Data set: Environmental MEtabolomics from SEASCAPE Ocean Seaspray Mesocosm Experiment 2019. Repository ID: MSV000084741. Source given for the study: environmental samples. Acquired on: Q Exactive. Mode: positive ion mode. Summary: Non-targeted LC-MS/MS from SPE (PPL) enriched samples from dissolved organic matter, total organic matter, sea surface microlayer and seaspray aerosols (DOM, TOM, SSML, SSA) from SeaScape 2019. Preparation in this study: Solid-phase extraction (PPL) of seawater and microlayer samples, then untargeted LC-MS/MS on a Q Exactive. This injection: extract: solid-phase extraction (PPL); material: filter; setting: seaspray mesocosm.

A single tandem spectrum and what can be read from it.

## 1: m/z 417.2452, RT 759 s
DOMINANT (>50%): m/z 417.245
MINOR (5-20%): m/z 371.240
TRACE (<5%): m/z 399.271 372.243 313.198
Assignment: Precursor loses CH2O2 to 371.240. Ion C19H38NaO8+, likely [M+Na]+ of C19H38O8; structure open. This ion alone may not settle the call. Estimated probability 0.89.
